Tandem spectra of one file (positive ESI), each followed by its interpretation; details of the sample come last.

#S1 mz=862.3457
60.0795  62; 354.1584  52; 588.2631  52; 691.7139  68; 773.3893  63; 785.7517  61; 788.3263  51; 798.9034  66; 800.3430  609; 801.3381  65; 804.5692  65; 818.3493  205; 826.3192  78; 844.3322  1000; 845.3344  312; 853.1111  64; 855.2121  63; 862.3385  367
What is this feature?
Neutral losses: H2O to 844.3322. Small ions: 60.0795 C3H10N+.

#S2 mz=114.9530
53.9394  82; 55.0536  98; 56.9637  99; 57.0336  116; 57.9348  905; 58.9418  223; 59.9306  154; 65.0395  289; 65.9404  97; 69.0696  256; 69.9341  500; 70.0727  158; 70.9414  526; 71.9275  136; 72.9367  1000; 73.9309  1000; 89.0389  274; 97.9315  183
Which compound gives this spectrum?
Likely inorganic or metal-containing ion.

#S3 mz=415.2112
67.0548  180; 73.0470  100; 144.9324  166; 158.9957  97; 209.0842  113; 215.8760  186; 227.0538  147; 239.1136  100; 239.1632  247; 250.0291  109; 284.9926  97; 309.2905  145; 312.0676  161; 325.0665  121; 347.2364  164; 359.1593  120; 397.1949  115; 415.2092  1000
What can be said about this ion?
Small ions: 67.0548 C5H7+.

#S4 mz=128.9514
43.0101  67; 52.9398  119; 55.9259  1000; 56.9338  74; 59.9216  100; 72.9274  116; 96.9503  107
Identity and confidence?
Likely inorganic or metal-containing ion. This scan alone may not settle the call.

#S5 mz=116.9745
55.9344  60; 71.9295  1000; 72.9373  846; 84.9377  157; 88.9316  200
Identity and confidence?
Likely inorganic or metal-containing ion.

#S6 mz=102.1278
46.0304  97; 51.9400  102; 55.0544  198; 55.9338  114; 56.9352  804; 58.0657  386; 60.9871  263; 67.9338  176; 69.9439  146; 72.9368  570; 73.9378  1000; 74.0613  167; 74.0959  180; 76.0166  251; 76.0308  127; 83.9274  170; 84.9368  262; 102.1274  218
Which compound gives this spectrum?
Ion formula probably C6H16N+. This spectrum alone may not be enough to confirm it. Much of the strong signal is not assigned to this ion.

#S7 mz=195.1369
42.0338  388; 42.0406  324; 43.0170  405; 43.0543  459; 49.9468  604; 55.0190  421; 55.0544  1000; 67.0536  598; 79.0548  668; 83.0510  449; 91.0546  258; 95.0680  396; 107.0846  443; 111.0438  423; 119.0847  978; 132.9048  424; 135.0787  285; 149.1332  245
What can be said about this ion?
Ion formula probably C12H19O2+.
Peak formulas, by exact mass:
- 149.1332 C11H17+ loss of CH2O2
- 119.0847 C9H11+ loss of C3H8O2
- 111.0438 C6H7O2+ loss of C6H12
- 107.0846 C8H11+ loss of C4H8O2
- 91.0546 C7H7+
- 79.0548 C6H7+
- 67.0536 C5H7+
- 55.0544 C4H7+
- 43.0543 C3H7+
- 43.0170 C2H3O+

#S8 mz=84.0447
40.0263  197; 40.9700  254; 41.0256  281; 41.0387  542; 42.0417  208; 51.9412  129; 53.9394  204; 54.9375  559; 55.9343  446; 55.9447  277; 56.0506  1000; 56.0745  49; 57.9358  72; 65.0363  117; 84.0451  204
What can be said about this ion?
Neutral losses: CO to 56.0506, HNCO to 41.0387. Small ions: 56.0506 C3H6N+, 41.0387 C3H5+.

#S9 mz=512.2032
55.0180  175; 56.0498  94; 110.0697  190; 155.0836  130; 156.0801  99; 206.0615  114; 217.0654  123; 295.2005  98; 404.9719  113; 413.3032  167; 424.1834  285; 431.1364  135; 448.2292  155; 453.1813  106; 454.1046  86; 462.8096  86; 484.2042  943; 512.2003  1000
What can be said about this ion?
Small ions: 156.0801 C11H10N+, 56.0498 C3H6N+, 55.0180 C3H3O+.

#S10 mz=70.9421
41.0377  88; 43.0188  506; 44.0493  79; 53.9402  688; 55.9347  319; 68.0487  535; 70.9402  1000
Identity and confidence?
Likely inorganic or metal-containing ion.

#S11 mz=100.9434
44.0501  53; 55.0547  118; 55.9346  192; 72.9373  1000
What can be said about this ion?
Unassigned.

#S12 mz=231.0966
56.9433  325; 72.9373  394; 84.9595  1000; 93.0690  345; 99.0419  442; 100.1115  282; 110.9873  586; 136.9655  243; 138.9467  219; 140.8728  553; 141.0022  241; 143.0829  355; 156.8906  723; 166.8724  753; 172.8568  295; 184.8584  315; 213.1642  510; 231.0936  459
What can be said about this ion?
Small ions: 100.1115 C6H14N+.

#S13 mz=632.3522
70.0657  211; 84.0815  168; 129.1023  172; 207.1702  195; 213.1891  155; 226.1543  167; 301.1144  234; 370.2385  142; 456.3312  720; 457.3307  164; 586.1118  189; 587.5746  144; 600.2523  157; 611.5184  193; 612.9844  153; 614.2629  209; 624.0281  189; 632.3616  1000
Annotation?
Small ions: 84.0815 C5H10N+, 70.0657 C4H8N+. Possible markers: 84.0815 (lysine or pipecolate immonium), 70.0657 (proline immonium).

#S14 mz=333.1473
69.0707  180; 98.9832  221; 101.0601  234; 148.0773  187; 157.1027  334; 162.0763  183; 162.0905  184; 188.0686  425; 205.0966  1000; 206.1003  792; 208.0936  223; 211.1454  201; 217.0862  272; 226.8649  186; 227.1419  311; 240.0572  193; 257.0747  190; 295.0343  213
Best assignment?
Small ions: 101.0601 C5H9O2+, 69.0707 C5H9+.

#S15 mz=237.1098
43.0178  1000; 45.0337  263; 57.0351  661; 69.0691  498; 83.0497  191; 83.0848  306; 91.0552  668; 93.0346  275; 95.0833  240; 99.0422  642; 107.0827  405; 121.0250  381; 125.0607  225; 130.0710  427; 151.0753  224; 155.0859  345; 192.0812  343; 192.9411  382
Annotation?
Ion formula probably C11H18NaO4+.
Peak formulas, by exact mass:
- 151.0753 C9H11O2+ loss of C2H7NaO2
- 125.0607 C7H9O2+
- 121.0250 C5H6NaO2+
- 99.0422 C3H8NaO2+
- 93.0346 C6H5O+
- 91.0552 C7H7+
- 83.0848 C6H11+
- 83.0497 C5H7O+
- 69.0691 C5H9+
- 45.0337 C2H5O+
- 43.0178 C2H3O+

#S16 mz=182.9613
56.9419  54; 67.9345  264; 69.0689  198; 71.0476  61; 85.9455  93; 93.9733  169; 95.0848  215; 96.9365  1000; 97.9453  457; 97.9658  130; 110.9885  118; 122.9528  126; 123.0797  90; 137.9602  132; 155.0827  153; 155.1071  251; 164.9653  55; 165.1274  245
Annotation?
Not annotated.

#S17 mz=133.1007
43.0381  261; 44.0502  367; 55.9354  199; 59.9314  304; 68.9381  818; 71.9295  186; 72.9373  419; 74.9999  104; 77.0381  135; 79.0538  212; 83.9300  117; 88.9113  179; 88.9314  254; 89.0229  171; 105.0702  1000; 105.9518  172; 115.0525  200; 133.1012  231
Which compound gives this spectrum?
Ion formula probably C10H13+. Much of the strong signal is not assigned to this ion.

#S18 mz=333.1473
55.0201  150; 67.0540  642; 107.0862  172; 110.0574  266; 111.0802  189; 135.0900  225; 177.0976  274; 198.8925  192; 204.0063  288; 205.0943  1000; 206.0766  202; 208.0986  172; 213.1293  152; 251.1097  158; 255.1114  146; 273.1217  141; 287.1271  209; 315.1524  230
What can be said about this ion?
Small ions: 107.0862 C8H11+, 67.0540 C5H7+.

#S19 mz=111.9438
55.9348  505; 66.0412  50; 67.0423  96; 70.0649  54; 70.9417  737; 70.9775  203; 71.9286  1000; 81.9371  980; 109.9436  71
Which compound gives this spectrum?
Likely inorganic or metal-containing ion.

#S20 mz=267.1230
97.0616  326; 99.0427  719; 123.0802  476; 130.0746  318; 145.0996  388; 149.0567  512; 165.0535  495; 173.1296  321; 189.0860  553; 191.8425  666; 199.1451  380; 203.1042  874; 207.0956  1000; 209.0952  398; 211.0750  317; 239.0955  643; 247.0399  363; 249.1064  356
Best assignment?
Likely formula C14H18O5 ([M+H]+, ion C14H19O5+). Much of the strong signal is not assigned to this ion.

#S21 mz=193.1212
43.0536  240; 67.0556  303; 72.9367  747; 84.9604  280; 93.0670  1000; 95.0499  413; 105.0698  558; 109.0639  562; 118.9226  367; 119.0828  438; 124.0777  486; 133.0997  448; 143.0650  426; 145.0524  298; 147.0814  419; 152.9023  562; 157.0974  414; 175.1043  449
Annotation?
Ion formula probably C12H17O2+. This spectrum alone may not be enough to confirm it. Much of the strong signal is not assigned to this ion.

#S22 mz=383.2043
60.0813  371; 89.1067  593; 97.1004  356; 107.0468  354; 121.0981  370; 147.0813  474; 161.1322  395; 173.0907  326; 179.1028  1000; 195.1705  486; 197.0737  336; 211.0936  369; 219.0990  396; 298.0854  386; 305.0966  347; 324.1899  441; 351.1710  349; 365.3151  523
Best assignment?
Small ions: 161.1322 C12H17+, 97.1004 C7H13+, 89.1067 C4H13N2+, 60.0813 C3H10N+.

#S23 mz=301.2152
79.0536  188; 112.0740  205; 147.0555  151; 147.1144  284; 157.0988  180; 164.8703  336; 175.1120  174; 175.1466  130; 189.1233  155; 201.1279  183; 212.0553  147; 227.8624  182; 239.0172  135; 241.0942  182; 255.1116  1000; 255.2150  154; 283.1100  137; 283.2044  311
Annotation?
Neutral losses: H2O to 283.2044.

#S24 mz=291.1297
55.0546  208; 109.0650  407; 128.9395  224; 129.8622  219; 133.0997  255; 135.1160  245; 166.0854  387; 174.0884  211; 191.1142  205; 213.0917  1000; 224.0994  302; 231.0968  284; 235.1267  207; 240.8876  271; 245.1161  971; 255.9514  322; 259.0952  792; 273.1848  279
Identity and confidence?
Small ions: 55.0546 C4H7+.

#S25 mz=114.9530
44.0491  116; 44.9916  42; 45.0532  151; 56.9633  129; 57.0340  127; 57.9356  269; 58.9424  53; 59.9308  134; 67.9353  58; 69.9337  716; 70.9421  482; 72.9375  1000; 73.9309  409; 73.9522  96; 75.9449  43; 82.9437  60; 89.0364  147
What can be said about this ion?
Likely inorganic or metal-containing ion.

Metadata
Sample origin: Homo sapiens
Acquired on: 6545 Q-TOF LC/MS
Study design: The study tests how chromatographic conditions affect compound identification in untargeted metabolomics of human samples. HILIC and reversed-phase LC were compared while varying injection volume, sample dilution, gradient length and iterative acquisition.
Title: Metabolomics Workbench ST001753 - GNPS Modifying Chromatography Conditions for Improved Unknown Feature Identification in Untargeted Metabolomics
Tags: GNPS
MassIVE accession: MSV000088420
